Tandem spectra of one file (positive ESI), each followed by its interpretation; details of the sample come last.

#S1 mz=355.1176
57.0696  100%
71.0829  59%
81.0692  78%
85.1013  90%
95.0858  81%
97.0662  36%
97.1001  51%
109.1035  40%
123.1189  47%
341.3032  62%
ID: Tentative composition C20H19O6+. This scan alone may not settle the call. Some main peaks are unassigned, so the spectrum may be mixed. Retention time: 11.1 min.

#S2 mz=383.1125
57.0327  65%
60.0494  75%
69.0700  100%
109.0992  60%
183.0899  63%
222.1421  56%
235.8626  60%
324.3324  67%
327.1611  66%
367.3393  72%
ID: Tentative composition C21H19O7+. Some main peaks are unassigned, so the spectrum may be mixed. Retention time: 11.3 min.

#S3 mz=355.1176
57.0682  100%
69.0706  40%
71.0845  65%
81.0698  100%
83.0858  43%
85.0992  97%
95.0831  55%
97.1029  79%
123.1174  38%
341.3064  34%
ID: By mass alone: 123.1174 C9H15+, 83.0858 C6H11+, 81.0698 C6H9+, 71.0845 C5H11+, 69.0706 C5H9+. Retention time: 11.5 min.

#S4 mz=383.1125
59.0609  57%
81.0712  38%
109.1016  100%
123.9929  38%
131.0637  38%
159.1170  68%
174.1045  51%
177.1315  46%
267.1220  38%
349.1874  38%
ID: By mass alone: 159.1170 C12H15+, 109.1016 C8H13+, 59.0609 C2H7N2+. Retention time: 11.4 min.

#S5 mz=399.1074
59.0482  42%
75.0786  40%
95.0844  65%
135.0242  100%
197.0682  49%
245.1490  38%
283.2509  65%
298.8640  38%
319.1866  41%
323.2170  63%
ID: By mass alone: 59.0482 C3H7O+. Retention time: 11.2 min.

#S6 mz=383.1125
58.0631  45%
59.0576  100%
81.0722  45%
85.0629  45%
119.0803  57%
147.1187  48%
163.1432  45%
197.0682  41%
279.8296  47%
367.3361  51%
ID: By mass alone: 163.1432 C7H19N2O2+, 119.0803 C4H11N2O2+. Retention time: 11.1 min.

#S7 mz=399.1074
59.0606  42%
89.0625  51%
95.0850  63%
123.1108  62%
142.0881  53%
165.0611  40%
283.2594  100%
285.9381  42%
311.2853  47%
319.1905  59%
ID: By mass alone: 95.0850 C7H11+, 59.0606 C2H7N2+. Retention time: 11.3 min.

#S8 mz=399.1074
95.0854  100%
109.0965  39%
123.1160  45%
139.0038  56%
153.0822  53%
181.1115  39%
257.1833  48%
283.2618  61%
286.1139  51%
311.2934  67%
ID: By mass alone: 123.1160 C9H15+, 95.0854 C7H11+. Retention time: 11.5 min.

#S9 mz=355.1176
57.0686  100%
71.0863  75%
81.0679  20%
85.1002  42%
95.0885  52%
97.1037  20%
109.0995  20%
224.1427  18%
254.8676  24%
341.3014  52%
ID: By mass alone: 85.1002 C6H13+, 71.0863 C5H11+. Retention time: 11.4 min.

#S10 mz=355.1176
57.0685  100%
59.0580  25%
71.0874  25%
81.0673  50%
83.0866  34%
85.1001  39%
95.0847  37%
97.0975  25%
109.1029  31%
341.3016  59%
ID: By mass alone: 95.0847 C7H11+, 85.1001 C6H13+. Retention time: 11.2 min.

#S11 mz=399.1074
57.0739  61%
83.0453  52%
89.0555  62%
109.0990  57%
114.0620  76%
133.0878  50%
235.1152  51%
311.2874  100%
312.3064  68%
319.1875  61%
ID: Unassigned. Retention time: 11.1 min.

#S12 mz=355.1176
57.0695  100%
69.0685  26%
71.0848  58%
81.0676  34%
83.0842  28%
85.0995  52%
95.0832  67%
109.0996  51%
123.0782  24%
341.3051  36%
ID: Tentative composition C20H19O6+. Some main peaks are unassigned, so the spectrum may be mixed. Retention time: 11.3 min.

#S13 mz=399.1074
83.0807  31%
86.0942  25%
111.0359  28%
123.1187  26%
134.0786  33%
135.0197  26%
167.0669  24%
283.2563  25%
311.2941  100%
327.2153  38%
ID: Not annotated. Retention time: 11.3 min.

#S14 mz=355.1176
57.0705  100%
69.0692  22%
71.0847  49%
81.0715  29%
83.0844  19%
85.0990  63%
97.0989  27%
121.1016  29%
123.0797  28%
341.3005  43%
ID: Tentative composition C20H19O6+. Some main peaks are unassigned, so the spectrum may be mixed. Retention time: 11.4 min.

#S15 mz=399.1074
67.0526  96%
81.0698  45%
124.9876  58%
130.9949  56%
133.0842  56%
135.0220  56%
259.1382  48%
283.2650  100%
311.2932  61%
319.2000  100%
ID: By mass alone: 81.0698 C6H9+. Retention time: 11.5 min.

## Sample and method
Organism or sample type: Homo sapiens
MS platform: 6520 Quadrupole Time-of-Flight LC/MS
Preparation in this study: Curcumin incubated with human liver microsomes in vitro; analysed by LC-QTOF MS on an Agilent 6520.
Study design: In vitro metabolism of curcumin by human liver microsomes, analysed by LC-MS to detect curcumin metabolites.
Setting: in vitro incubation
Treatment: curcumin
Material: human liver microsomes
Title: curcumin metabolite by human liver microsomes in vitro
Keywords: curcumin, metabolite
Accession: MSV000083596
